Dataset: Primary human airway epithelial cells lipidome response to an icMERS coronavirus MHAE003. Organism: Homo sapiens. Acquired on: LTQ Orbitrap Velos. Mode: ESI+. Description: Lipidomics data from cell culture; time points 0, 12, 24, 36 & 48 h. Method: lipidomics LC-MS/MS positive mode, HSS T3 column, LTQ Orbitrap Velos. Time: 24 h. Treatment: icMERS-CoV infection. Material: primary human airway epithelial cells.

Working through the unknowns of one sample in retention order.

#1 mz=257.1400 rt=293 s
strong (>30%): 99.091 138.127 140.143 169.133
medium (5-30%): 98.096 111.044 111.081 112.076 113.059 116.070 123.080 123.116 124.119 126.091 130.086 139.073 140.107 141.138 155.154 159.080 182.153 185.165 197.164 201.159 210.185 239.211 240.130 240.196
By mass alone: 155.154 C9H19N2+, 141.138 C8H17N2+, 140.143 C9H18N+, 140.107 C8H14NO+, 138.127 C9H16N+, 126.091 C7H12NO+, 123.116 C9H15+, 112.076 C6H10NO+, 111.081 C7H11O+, 99.091 C5H11N2+, 98.096 C6H12N+. No formula scored well. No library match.

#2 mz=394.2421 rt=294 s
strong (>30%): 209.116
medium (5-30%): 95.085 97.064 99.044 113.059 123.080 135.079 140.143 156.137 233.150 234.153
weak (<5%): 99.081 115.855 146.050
Tentative composition C18H36NO8+. This ion alone may not settle the call.
Peaks:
m/z 209.116 C12H17O3+
m/z 156.137 C9H18NO+
m/z 140.143 C9H18N+
m/z 123.080 C8H11O+
m/z 113.059 C6H9O2+
m/z 99.081 C6H11O+
m/z 99.044 C5H7O2+
m/z 97.064 C6H9O+
m/z 95.085 C7H11+

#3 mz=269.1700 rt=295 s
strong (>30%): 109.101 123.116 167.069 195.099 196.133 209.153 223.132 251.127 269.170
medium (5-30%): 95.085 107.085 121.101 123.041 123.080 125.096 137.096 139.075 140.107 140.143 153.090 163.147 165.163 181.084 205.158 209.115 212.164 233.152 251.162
No formula scored well. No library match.

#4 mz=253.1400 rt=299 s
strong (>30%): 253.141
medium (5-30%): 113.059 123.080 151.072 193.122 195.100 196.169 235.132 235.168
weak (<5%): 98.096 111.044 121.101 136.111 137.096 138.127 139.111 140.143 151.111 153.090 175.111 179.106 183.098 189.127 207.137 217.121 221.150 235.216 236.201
Tentative composition C12H22NaO4+. This scan alone may not settle the call.

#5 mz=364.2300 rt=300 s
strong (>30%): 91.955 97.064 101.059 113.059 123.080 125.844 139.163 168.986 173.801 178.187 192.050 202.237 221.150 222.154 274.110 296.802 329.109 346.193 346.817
Tentative composition C17H34NO7+. This scan alone may not settle the call.

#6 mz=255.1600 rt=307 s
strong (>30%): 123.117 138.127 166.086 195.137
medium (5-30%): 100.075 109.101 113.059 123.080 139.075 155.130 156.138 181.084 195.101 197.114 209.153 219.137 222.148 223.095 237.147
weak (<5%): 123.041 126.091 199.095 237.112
By mass alone: 138.127 C9H16N+, 123.117 C9H15+, 123.080 C8H11O+, 109.101 C8H13+. No formula scored well. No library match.

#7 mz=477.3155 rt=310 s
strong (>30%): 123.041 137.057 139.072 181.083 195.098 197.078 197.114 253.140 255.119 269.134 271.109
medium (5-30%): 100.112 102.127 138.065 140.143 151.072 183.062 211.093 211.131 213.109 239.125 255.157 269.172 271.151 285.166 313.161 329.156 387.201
By mass alone: 140.143 C9H18N+, 102.127 C6H16N+, 100.112 C6H14N+. No formula scored well. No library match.

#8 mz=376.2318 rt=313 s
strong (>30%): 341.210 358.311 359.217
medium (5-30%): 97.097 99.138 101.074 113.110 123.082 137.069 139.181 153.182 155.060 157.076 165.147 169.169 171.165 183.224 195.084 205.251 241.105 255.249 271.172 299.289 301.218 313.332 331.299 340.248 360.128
By mass alone: 169.169 C10H21N2+, 157.076 C10H9N2+. No formula scored well. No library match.
